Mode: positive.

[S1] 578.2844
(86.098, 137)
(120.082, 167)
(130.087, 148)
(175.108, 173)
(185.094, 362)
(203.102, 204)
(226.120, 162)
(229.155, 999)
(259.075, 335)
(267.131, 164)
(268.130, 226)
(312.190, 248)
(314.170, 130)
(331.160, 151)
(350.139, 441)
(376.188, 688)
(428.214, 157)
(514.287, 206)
C24H44N5O9S+; most likely C24H43N5O9S as [M+H]+. No structure assigned. This scan alone may not settle the call. Retention time: 158 s.
Peaks:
  86.098: C5H12N+
  120.082: C8H10N+
  130.087: C6H12NO2+
  175.108: C7H15N2O3+
  185.094: C8H13N2O3+
  226.120: C10H16N3O3+
  229.155: C11H21N2O3+
  268.130: C12H18N3O4+

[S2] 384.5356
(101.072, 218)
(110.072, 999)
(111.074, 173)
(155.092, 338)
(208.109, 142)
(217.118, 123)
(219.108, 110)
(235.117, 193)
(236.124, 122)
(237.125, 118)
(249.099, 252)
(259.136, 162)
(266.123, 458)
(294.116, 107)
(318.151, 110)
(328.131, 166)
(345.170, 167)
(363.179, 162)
Small ions: 101.072 C4H9N2O+. Retention time: 173 s.

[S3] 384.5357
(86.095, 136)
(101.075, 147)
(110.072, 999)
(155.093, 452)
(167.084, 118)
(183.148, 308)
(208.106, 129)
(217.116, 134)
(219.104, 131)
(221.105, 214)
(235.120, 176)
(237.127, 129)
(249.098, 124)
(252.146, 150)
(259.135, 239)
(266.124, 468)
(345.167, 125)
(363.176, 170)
Small ions: 86.095 C5H12N+. Retention time: 171 s.

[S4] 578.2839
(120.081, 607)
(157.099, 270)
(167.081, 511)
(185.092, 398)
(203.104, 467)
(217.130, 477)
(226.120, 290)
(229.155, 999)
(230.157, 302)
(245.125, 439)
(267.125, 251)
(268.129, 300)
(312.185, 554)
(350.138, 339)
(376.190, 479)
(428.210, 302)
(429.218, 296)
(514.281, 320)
C24H44N5O9S+; most likely C24H43N5O9S as [M+H]+. No structure assigned. This scan alone may not settle the call. Retention time: 141 s.
Peaks:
  120.081: C8H10N+
  157.099: C7H13N2O2+
  167.081: C8H11N2O2+
  185.092: C8H13N2O3+
  203.104: C8H15N2O4+
  217.130: C8H17N4O3+
  226.120: C10H16N3O3+
  229.155: C11H21N2O3+
  245.125: C9H17N4O4+
  268.129: C12H18N3O4+

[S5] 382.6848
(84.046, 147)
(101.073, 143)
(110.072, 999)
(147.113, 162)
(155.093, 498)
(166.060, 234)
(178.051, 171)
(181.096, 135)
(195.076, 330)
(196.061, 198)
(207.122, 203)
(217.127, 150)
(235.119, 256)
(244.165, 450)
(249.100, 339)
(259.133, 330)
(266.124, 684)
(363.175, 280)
Small ions: 101.073 C4H9N2O+, 84.046 C4H6NO+. Retention time: 194 s.

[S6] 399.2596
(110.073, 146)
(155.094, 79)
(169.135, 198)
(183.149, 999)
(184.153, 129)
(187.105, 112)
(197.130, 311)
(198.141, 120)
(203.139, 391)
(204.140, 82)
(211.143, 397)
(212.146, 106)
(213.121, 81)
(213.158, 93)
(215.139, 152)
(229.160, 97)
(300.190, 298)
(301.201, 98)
C19H35N4O5+; most likely C19H34N4O5 as [M+H]+. No structure assigned. This scan alone may not settle the call. Retention time: 204 s.
Peaks:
  110.073: C5H8N3+
  155.094: C6H11N4O+
  169.135: C9H17N2O+
  183.149: C10H19N2O+
  197.130: C10H17N2O2+
  203.139: C9H19N2O3+
  213.121: C5H17N4O5+
  213.158: C11H21N2O2+
  215.139: C10H19N2O3+
  229.160: C16H21O+
  300.190: C14H26N3O4+ (C5H9NO lost)
Possible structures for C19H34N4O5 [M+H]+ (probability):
  CCC(C)C(NC(=O)C1CCCN1C(=O)C(N)C(C)C)C(=O)NC(C)C(=O)O (in silico): 0.05
  CC(C)CC(NC(=O)C1CCCN1C(=O)C(N)C(C)C)C(=O)NC(C)C(=O)O (in silico): 0.05
  none of these: 0.90

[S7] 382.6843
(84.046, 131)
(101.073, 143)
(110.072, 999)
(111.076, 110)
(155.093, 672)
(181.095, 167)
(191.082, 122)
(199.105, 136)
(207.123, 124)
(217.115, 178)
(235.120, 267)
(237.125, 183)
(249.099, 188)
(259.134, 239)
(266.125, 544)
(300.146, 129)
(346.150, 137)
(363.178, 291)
Small ions: 101.073 C4H9N2O+, 84.046 C4H6NO+. Retention time: 180 s.

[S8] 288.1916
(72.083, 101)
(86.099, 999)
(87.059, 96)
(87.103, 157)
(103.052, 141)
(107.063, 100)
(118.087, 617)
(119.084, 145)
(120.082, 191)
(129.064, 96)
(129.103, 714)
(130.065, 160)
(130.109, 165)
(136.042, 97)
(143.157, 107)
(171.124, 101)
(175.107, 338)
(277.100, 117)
C13H26N3O4+; most likely C13H25N3O4 as [M+H]+. No structure assigned. This scan alone may not settle the call. Retention time: 147 s.
Peaks:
  72.083: C4H10N+
  86.099: C5H12N+
  103.052: C3H7N2O2+
  118.087: C5H12NO2+
  119.084: C9H11+
  120.082: C8H10N+
  129.103: C6H13N2O+
  130.065: C9H8N+
  175.107: C7H15N2O3+
Possible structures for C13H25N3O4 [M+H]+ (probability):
  Leu-Gly-Val, CC(C)CC(N)C(=O)NCC(=O)NC(C(=O)O)C(C)C: 0.13
  Gly-Ile-Val, CCC(C)C(NC(=O)CN)C(=O)NC(C(=O)O)C(C)C: 0.07
  Gly-Val-Ile, CCC(C)C(NC(=O)C(NC(=O)CN)C(C)C)C(=O)O: 0.04
  Ile-Gly-Val, CCC(C)C(N)C(=O)NCC(=O)NC(C(=O)O)C(C)C: 0.04
  Gly-Leu-Val, CC(C)CC(NC(=O)CN)C(=O)NC(C(=O)O)C(C)C: 0.03
  none of these: 0.69

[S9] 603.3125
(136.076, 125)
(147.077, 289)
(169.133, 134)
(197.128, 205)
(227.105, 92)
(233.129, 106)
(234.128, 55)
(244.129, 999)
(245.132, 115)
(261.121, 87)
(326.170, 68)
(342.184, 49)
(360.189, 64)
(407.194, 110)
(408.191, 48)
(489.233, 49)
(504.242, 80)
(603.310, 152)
[M+H]+ of C29H42N6O8; probably CC(C)C(N)C(=O)N1CCCC1C(=O)NC(Cc1ccc(O)cc1)C(=O)N1CCCC1C(=O)NC(CCC(N)=O)C(=O)O or a near isomer. Retention time: 207 s.
Peaks:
  136.076: C8H10NO+
  147.077: C5H11N2O3+
  169.133: C9H17N2O+
  197.128: C10H17N2O2+
  233.129: C13H17N2O2+
  234.128: C17H16N+
  261.121: C9H17N4O5+
  342.184: C19H24N3O3+
  489.233: C24H33N4O7+
  504.242: C24H34N5O7+ (C5H9NO lost)
  603.310: C29H43N6O8+ (precursor)
Possible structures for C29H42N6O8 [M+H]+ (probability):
  CC(C)C(N)C(=O)N1CCCC1C(=O)NC(Cc1ccc(O)cc1)C(=O)N1CCCC1C(=O)NC(CCC(N)=O)C(=O)O: 0.76
  none of these: 0.24

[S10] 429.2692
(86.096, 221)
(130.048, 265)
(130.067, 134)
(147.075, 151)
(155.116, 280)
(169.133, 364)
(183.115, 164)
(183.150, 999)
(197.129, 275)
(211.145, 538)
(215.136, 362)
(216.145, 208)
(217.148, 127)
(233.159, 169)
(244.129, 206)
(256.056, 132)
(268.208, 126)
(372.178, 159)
Small ions: 86.096 C5H12N+. Often a marker: 86.096 (leucine or isoleucine immonium); isomers are possible. Retention time: 148 s.

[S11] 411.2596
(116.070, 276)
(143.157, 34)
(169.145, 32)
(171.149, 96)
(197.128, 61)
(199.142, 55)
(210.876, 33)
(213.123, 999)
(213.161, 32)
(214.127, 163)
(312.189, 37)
[M+H]+ of C20H34N4O5; probably CC(C)C(N)C(=O)NC(C(=O)N1CCCC1C(=O)N1CCCC1C(=O)O)C(C)C or a near isomer. Retention time: 143 s.
Peaks:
  116.070: C5H10NO2+
  171.149: C9H19N2O+
  197.128: C10H17N2O2+
  213.123: C10H17N2O3+
Possible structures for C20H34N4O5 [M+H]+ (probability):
  CC(C)C(N)C(=O)NC(C(=O)N1CCCC1C(=O)N1CCCC1C(=O)O)C(C)C: 0.75
  none of these: 0.25

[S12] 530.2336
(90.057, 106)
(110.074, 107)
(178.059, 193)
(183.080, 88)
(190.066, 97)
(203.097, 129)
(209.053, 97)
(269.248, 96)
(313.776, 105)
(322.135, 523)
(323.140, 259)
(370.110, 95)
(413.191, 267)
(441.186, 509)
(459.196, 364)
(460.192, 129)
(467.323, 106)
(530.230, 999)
C22H33N7NaO7+; most likely C22H33N7O7 as [M+Na]+. No structure assigned. Another ion of the same compound would help confirm this. Retention time: 143 s.

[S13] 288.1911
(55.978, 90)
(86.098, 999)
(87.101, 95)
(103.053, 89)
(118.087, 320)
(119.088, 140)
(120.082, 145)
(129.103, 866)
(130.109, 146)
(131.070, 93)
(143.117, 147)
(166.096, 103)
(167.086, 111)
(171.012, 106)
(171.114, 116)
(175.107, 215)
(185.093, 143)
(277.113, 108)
C13H26N3O4+; most likely C13H25N3O4 as [M+H]+. No structure assigned. This scan alone may not settle the call. Retention time: 115 s.
Peaks:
  86.098: C5H12N+
  103.053: C8H7+
  118.087: C5H12NO2+
  120.082: C8H10N+
  129.103: C6H13N2O+
  143.117: C7H15N2O+
  171.114: C8H15N2O2+
  175.107: C7H15N2O3+
  185.093: C8H13N2O3+
Possible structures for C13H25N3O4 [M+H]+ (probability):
  Leu-Gly-Val, CC(C)CC(N)C(=O)NCC(=O)NC(C(=O)O)C(C)C: 0.15
  Gly-Ile-Val, CCC(C)C(NC(=O)CN)C(=O)NC(C(=O)O)C(C)C: 0.12
  Gly-Leu-Val, CC(C)CC(NC(=O)CN)C(=O)NC(C(=O)O)C(C)C: 0.07
  Ile-Gly-Val, CCC(C)C(N)C(=O)NCC(=O)NC(C(=O)O)C(C)C: 0.03
  none of these: 0.63

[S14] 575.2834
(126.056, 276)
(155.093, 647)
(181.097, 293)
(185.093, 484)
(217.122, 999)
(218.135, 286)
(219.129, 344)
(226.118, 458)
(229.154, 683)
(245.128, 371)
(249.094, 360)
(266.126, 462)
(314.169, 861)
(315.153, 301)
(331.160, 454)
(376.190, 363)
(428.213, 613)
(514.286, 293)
[M+H]+ of C27H38N6O8; a weak lead is NC(=O)CCC(NC(=O)C1CCCN1C(=O)C1CCCN1C(=O)C(N)Cc1ccccc1)C(=O)NC(CO)C(=O)O or something close to it. Class: Polypeptides. This scan alone may not settle the call. Retention time: 169 s.
Peaks:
  126.056: C6H8NO2+
  155.093: C6H11N4O+
  181.097: C9H13N2O2+
  185.093: C8H13N2O3+
  229.154: C11H21N2O3+
Possible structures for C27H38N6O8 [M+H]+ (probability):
  NC(=O)CCC(NC(=O)C1CCCN1C(=O)C1CCCN1C(=O)C(N)Cc1ccccc1)C(=O)NC(CO)C(=O)O: 0.52
  none of these: 0.48

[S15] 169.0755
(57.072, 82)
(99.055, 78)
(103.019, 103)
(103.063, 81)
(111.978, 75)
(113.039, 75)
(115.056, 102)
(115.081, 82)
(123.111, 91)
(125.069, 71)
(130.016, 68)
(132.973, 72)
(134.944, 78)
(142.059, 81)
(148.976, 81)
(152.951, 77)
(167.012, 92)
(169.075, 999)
Ion formula probably C11H9N2+. This scan alone may not settle the call. Retention time: 175 s.

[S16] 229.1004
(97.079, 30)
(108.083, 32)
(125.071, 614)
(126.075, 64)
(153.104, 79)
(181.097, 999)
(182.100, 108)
[M+H]+ of C10H16N2O2S; a weak lead is cyclo(methionylpropyl), CSCCC1NC(=O)C2CCCN2C1=O or something close to it. Retention time: 157 s.
Peaks:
  125.071: C6H9N2O+
  153.104: C8H13N2O+ (C2H4OS lost)
  181.097: C9H13N2O2+ (CH4S lost)
Possible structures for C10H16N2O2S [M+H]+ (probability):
  cyclo(methionylpropyl), CSCCC1NC(=O)C2CCCN2C1=O: 0.58
  none of these: 0.42

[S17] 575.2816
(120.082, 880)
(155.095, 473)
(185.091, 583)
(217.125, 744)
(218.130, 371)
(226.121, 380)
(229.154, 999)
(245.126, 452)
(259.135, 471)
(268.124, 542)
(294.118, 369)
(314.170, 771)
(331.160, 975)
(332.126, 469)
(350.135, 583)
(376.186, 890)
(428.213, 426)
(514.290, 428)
[M+H]+ of C27H38N6O8; a weak lead is NC(=O)CCC(NC(=O)C1CCCN1C(=O)C1CCCN1C(=O)C(N)Cc1ccccc1)C(=O)NC(CO)C(=O)O or something close to it. Class: Polypeptides. This scan alone may not settle the call. Retention time: 168 s.
Peaks:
  120.082: C8H10N+
  217.125: C14H17O2+
  229.154: C11H21N2O3+
  245.126: C9H17N4O4+
  268.124: C7H18N5O6+
  332.126: C16H18N3O5+
Possible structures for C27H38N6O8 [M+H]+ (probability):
  NC(=O)CCC(NC(=O)C1CCCN1C(=O)C1CCCN1C(=O)C(N)Cc1ccccc1)C(=O)NC(CO)C(=O)O: 0.52
  none of these: 0.48

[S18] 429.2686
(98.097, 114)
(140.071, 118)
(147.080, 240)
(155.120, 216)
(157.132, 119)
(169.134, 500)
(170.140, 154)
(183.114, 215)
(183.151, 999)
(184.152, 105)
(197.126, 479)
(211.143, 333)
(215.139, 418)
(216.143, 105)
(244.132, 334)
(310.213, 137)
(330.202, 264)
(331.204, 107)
The ion is C20H37N4O6+. Class: Polypeptides. This scan alone may not settle the call. Retention time: 159 s.
Peaks:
  98.097: C6H12N+
  140.071: C7H10NO2+
  147.080: C10H11O+
  155.120: C8H15N2O+
  169.134: C9H17N2O+
  183.114: C9H15N2O2+
  183.151: C10H19N2O+
  197.126: C5H17N4O4+
  215.139: C10H19N2O3+
  244.132: C10H18N3O4+
  310.213: C16H28N3O3+
  330.202: C15H28N3O5+ (C5H9NO lost)

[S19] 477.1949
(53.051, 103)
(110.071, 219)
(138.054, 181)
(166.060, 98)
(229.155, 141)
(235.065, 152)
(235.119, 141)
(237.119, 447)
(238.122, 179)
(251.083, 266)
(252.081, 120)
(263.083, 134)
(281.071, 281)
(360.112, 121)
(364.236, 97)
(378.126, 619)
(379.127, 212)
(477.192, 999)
C20H30N4NaO8+; most likely C20H30N4O8 as [M+Na]+. No structure assigned. This scan alone may not settle the call. Retention time: 147 s.
Peaks:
  110.071: C5H8N3+
  235.065: C4H12N4NaO6+
  237.119: C7H17N4O5+
  360.112: C18H18NO7+
  378.126: C15H21N3NaO7+ (C5H9NO lost)
  477.192: C20H30N4NaO8+ (precursor)
Possible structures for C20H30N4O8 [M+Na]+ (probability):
  CC(C)C(NC(=O)C1CCCN1C(=O)C(CCC(=O)O)NC(=O)C1CCC(=O)N1)C(=O)O (in silico): 0.17
  none of these: 0.83

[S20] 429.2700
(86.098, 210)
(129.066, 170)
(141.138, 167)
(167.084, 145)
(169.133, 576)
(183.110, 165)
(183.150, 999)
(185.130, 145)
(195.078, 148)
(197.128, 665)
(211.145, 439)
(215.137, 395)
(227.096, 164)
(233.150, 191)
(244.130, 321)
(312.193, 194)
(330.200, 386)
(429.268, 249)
Ion formula probably C20H37N4O6+. This scan alone may not settle the call. Retention time: 154 s.
Peaks:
  86.098: C5H12N+
  129.066: C5H9N2O2+
  141.138: C8H17N2+
  167.084: C8H11N2O2+
  169.133: C9H17N2O+
  183.110: C4H15N4O4+
  183.150: C10H19N2O+
  185.130: C9H17N2O2+
  195.078: C9H11N2O3+
  197.128: C10H17N2O2+
  211.145: C11H19N2O2+
  215.137: C10H19N2O3+
  233.150: C10H21N2O4+
  244.130: C10H18N3O4+
  312.193: C15H26N3O4+
  330.200: C15H28N3O5+ (C5H9NO lost)
  429.268: C20H37N4O6+ (precursor)

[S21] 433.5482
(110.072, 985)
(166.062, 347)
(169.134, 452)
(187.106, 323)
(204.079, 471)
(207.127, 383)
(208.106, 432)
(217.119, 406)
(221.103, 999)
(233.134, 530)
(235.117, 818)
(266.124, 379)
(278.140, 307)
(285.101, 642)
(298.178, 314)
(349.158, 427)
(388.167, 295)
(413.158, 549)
No confident match or formula. Retention time: 203 s.

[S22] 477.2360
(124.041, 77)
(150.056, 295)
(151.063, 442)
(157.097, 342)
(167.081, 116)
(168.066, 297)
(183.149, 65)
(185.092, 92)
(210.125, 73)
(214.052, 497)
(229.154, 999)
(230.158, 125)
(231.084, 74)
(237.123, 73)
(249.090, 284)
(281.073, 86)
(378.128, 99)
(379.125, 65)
C20H37N4O7S+; most likely C20H36N4O7S as [M+H]+. No structure assigned. Retention time: 115 s.
Peaks:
  124.041: C6H6NO2+
  150.056: C8H8NO2+
  157.097: C7H13N2O2+
  167.081: C8H11N2O2+
  168.066: C8H10NO3+
  183.149: C10H19N2O+
  185.092: C8H13N2O3+
  210.125: C10H16N3O2+
  229.154: C11H21N2O3+
  237.123: C12H17N2O3+
  281.073: C10H17O7S+
Possible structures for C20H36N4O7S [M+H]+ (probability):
  CCC(C)C(NC(=O)C1CCCN1C(=O)C(CCS(C)=O)NC(=O)C(N)C(C)O)C(=O)O (in silico): 0.08
  CC(C)CC(NC(=O)C1CCCN1C(=O)C(CCS(C)=O)NC(=O)C(N)C(C)O)C(=O)O (in silico): 0.03
  none of these: 0.89

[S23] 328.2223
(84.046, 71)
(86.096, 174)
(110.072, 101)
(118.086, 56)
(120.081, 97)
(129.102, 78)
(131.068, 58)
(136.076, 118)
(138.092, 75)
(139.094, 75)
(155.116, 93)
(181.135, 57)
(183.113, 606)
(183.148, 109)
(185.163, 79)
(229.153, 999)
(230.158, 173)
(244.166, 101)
C16H30N3O4+; most likely C16H29N3O4 as [M+H]+. No structure assigned. Retention time: 206 s.
Peaks:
  84.046: C4H6NO+
  86.096: C5H12N+
  110.072: C5H8N3+
  118.086: C5H12NO2+
  120.081: C8H10N+
  129.102: C6H13N2O+
  136.076: C8H10NO+
  138.092: C8H12NO+
  181.135: C10H17N2O+
  183.113: C9H15N2O2+
  183.148: C10H19N2O+
  185.163: C10H21N2O+
  229.153: C11H21N2O3+ (C5H9NO lost)
  244.166: C11H22N3O3+ (C5H8O lost)
Possible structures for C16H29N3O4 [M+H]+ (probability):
  Diprotin B, CC(C)CC(NC(=O)C1CCCN1C(=O)C(N)C(C)C)C(=O)O: 0.14
  CCC(C)C(NC(=O)C1CCCN1C(=O)C(N)C(C)C)C(=O)O: 0.08
  CC(C)C(N)C(=O)N1CCC(C(=O)NC(C(=O)O)C(C)C)CC1: 0.08
  Val-Ile-Pro, CCC(C)C(NC(=O)C(N)C(C)C)C(=O)N1CCCC1C(=O)O: 0.05
  none of these: 0.65

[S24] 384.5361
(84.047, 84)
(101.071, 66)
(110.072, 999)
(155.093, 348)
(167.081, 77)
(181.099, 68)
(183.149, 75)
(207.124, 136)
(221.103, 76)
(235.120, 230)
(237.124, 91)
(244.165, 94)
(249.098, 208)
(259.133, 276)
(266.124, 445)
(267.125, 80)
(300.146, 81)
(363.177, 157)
Small ions: 101.071 C4H9N2O+. Retention time: 198 s.

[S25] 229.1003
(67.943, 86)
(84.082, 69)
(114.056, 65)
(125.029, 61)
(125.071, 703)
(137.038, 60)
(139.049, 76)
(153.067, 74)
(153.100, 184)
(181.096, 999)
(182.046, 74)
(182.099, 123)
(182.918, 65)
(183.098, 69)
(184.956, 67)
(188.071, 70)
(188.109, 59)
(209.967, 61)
Ion formula probably C10H17N2O2S+. Retention time: 123 s.
Peaks:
  84.082: C5H10N+
  114.056: C5H8NO2+
  125.071: C6H9N2O+
  137.038: C3H9N2O2S+ (C7H8 lost)
  139.049: C6H7N2O2+ (C4H10S lost)
  153.067: C7H9N2O2+ (C3H8S lost)
  181.096: C9H13N2O2+ (CH4S lost)
  183.098: C9H15N2S+ (CH2O2 lost)
Possible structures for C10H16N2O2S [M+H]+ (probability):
  cyclo(methionylpropyl), CSCCC1NC(=O)C2CCCN2C1=O: 0.38
  none of these: 0.62

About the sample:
Species: Staphylococcus aureus
Mass spectrometer: maxis
Preparation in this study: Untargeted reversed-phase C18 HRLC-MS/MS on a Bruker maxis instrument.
Medium: CA-MHB
Title: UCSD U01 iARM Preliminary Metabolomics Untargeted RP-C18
